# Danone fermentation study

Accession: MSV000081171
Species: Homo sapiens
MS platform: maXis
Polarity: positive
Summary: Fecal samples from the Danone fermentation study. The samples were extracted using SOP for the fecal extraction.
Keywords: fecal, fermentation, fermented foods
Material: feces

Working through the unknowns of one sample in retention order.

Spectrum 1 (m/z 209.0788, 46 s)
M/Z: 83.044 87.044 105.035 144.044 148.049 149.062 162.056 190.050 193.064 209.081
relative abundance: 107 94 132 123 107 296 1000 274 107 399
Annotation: Ion formula probably C9H14NaO4+. A better scan would help confirm this. Some main peaks are unassigned, so the spectrum may be mixed.

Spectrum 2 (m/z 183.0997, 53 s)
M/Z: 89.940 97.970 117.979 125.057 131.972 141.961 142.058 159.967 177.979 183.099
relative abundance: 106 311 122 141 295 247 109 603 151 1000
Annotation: Likely inorganic or metal-containing ion. A better scan would help confirm this.

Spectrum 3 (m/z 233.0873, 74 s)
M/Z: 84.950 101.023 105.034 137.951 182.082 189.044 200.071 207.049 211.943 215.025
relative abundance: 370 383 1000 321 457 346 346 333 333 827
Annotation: Low-mass fragments fit 101.023 C4H5O3+.

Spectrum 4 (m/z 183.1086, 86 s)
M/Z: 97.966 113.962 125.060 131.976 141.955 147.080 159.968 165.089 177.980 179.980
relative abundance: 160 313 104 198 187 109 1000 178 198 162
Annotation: No annotation.

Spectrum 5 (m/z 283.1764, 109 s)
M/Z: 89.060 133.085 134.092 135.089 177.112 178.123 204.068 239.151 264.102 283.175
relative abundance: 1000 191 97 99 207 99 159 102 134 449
annotation: [C4H9O2+] [C6H13O3+] - - [C8H17O4+] - - - - [C12H27O7+ precursor]
Annotation: Tentatively Hexaethylene glycol, OCCOCCOCCOCCOCCOCCO (C12H26O7, [M+H]+). A better scan would help confirm this.
Chance of each structure for C12H26O7 [M+H]+: 0.54 Hexaethylene glycol, OCCOCCOCCOCCOCCOCCO; 0.46 none of these

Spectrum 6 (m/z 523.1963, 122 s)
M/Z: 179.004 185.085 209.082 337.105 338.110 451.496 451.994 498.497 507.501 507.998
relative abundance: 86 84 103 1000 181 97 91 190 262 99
annotation: - - - [C20H17O5+] - - - - - -
Annotation: Ion formula probably C29H31O9+.

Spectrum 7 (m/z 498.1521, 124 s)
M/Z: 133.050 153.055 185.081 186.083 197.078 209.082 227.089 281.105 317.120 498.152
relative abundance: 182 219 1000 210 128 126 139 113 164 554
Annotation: Low-mass fragments fit 153.055 C8H9O3+.

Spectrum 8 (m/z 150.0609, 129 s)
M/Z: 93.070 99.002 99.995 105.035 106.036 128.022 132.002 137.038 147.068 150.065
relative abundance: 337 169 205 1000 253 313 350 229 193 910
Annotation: Unassigned.

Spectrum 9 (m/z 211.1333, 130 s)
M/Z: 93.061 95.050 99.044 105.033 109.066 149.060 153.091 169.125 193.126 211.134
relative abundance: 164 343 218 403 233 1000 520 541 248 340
annotation: - [C6H7O+] [C5H7O2+] [C7H5O+] - [C9H9O2+ (loss of C3H10O)] [C9H13O2+ (loss of C3H6O)] - - [C12H19O3+ precursor]
Annotation: Ion C12H19O3+, likely [M+H]+ of C12H18O3; structure open. A better scan would help confirm this.

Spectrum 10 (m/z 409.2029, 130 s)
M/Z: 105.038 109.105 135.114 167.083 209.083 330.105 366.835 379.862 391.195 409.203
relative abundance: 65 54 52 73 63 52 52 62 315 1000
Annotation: No confident match or formula.

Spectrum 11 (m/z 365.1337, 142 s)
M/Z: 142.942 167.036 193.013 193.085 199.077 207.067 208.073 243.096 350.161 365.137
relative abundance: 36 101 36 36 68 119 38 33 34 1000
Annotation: Ion formula probably C20H22NaO5+. Another ion of the same compound would help confirm this.

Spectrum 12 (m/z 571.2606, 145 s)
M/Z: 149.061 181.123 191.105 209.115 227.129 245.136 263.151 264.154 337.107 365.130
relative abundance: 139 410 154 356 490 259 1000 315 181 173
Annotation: No annotation.

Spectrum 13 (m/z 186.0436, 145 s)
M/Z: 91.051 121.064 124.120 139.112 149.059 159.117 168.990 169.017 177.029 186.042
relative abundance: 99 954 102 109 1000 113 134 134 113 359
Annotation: Neutral losses: NH3 to 169.017.

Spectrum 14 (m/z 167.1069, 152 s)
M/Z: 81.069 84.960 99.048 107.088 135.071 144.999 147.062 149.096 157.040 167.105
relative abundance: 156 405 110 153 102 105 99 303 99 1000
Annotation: Ion C10H15O2+, likely [M+H]+ of C10H14O2; structure open.

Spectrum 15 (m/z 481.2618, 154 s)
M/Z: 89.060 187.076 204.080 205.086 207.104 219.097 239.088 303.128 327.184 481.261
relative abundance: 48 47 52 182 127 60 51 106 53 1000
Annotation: Ion formula C20H42NaO11+; adduct and structure open. Another ion of the same compound would help confirm this.
